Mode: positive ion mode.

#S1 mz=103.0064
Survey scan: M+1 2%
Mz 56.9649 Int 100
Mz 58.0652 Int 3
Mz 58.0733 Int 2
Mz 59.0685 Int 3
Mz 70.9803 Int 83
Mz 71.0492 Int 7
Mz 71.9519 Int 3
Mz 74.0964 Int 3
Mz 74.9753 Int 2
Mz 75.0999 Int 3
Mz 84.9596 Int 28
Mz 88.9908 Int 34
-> Probably not a sample metabolite as such: calcium adduct ion, CaC2H7O2+. Retention time: 621 s. Energy setting: 60.

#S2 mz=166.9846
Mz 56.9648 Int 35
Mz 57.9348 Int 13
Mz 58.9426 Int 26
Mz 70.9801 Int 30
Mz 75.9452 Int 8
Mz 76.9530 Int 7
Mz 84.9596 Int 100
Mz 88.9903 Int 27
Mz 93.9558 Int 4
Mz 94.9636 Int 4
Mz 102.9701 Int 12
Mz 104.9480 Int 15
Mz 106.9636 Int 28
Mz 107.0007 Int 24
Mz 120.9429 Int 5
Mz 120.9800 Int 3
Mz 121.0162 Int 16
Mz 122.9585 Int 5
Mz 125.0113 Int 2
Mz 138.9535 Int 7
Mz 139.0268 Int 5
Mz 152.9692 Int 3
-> Reads as inorganic or metal-containing ion. The spectrum may be mixed. Retention time: 625 s. Energy setting: 60.

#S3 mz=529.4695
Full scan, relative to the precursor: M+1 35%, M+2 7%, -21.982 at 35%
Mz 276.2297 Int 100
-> Tentatively the lipid FA 16:1 amide (C16H31NO, [2M+Na]+). This ion alone may not settle the call. Retention time: 620 s. Energy setting: 60.

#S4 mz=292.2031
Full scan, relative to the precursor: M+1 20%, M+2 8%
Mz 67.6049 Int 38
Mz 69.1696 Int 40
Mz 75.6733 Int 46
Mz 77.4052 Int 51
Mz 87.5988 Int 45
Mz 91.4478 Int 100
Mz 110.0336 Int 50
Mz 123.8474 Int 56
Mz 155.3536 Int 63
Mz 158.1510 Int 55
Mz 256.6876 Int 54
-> Composition C16H31KNO+; not identified further. This ion alone may not settle the call. Some main peaks are unassigned, so the spectrum may be mixed. Retention time: 620 s. Energy setting: 60.

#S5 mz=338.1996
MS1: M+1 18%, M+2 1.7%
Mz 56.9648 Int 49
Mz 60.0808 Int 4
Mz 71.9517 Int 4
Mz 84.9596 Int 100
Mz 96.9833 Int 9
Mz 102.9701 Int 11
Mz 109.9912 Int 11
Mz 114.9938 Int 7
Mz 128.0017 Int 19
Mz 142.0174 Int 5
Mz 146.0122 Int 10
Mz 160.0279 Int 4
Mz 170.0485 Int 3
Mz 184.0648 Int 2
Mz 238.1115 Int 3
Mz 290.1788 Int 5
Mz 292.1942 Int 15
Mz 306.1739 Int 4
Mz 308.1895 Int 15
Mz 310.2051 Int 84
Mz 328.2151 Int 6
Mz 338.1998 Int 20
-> Precursor loses CO to 310.2051, CH2O to 308.1895, CH2O2 to 292.1942. No confident formula. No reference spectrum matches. Retention time: 619 s. Energy setting: 60.

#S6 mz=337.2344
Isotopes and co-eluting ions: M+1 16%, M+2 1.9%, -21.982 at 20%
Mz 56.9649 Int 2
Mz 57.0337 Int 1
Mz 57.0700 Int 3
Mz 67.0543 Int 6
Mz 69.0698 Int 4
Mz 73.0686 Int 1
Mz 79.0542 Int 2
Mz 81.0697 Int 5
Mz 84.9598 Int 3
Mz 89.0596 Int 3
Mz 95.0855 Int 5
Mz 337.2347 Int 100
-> Likely Dibutyl sebacate, CCCCOC(=O)CCCCCCCCC(=O)OCCCC (C18H34O4, [M+Na]+). Likely class: Fatty Acyls. This ion alone may not settle the call. Retention time: 625 s. Energy setting: 60.

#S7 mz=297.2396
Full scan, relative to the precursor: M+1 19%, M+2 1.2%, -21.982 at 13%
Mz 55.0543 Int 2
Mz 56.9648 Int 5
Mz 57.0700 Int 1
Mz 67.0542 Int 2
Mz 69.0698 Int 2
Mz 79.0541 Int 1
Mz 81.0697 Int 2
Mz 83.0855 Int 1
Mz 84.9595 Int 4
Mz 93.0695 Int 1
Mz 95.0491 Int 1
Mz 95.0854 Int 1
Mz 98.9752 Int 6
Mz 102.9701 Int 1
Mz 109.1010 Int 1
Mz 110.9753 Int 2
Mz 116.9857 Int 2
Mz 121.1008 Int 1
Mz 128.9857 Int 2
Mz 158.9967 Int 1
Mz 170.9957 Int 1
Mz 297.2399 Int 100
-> Low-mass fragments fit 95.0854 C7H11+, 93.0695 C7H9+, 83.0855 C6H11+, 81.0697 C6H9+, 79.0541 C6H7+, 69.0698 C5H9+, 67.0542 C5H7+, 55.0543 C4H7+. No confident formula. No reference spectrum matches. Retention time: 624 s. Energy setting: 60.

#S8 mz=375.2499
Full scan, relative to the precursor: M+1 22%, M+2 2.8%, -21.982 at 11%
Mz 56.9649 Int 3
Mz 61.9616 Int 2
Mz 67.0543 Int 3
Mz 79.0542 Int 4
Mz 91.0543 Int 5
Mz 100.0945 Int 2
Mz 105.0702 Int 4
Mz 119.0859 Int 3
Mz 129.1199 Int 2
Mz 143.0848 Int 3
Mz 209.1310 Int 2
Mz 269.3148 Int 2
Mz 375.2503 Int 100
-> Probably MG 18:3, C21H36O4, as [M+Na]+. This ion alone may not settle the call. Retention time: 618 s. Energy setting: 60.

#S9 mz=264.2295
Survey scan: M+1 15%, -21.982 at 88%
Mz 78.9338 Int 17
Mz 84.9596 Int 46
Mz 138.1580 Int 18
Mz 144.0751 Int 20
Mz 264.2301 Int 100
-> Composition C15H31NNaO+; not identified further. This ion alone may not settle the call. Retention time: 622 s. Energy setting: 60.

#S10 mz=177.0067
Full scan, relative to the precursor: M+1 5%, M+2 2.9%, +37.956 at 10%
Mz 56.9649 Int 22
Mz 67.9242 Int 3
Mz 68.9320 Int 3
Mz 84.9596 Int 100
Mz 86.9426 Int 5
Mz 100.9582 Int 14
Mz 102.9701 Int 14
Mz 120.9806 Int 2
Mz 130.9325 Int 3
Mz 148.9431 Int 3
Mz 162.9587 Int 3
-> Reads as inorganic or metal-containing ion. Retention time: 625 s. Energy setting: 60.

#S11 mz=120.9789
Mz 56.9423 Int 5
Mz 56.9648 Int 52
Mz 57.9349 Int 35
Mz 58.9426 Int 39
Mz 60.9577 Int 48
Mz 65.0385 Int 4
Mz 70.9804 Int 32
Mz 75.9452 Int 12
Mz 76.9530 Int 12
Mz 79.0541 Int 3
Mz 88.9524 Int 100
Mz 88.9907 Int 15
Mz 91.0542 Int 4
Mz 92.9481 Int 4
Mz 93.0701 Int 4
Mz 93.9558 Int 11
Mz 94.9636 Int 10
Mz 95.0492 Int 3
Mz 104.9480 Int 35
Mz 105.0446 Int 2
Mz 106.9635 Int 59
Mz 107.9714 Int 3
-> Reads as inorganic or metal-containing ion. The spectrum may be mixed. Retention time: 623 s. Energy setting: 60.

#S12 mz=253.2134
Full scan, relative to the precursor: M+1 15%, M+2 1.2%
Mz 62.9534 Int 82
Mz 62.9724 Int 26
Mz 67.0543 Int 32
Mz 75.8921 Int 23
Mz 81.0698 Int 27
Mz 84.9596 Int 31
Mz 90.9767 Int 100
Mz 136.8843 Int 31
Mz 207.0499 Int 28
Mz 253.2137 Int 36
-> No confident formula. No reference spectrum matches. Retention time: 623 s. Energy setting: 60.

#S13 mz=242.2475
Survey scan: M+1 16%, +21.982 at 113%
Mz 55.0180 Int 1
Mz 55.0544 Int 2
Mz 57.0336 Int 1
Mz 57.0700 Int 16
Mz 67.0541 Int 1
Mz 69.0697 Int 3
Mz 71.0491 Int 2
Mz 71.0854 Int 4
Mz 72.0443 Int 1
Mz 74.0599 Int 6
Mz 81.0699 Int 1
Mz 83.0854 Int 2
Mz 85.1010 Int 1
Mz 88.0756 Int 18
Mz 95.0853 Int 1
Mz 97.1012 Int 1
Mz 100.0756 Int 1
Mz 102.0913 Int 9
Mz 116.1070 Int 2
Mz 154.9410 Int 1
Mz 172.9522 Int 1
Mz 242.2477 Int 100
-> Tentatively Pentadecanamide, CCCCCCCCCCCCCCC(N)=O or a related isomer (C15H31NO, [M+H]+). Likely class: Fatty Acyls. Retention time: 622 s. Energy setting: 60.
Possible structures for C15H31NO [M+H]+ (probability): Pentadecanamide, CCCCCCCCCCCCCCC(N)=O 29%; none of these 71%

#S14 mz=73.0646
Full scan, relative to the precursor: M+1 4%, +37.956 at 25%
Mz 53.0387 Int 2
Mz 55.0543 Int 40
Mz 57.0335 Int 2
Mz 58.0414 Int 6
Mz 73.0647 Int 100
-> Precursor loses H2O to 55.0543. Ion C4H9O+, likely [M+H]+ of C4H8O; structure open. Likely class: Organooxygen compounds. Retention time: 621 s. Energy setting: 60.
Possible structures for C4H8O [M+H]+ (probability): Butanone, CCC(C)=O 29%; 2-methylpropanal, CC(C)C=O 11%; none of these 60%

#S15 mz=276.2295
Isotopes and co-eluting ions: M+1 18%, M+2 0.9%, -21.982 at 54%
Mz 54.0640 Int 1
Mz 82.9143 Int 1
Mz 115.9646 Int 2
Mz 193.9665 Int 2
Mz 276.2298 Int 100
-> Composition C16H31NNaO+; not identified further. This ion alone may not settle the call. Retention time: 619 s. Energy setting: 60.

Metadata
MS platform: Thermo Q Exactive Orbitrap
Study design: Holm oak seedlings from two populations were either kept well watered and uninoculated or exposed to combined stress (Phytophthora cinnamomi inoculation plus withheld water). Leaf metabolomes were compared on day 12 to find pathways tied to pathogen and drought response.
This injection: method: positive mode; run type: pooled QC; chromatography: Reversed phase; ACQUITY UPLC BEH C18 (100 x 2.1mm,1.7um); material: Plant
Title: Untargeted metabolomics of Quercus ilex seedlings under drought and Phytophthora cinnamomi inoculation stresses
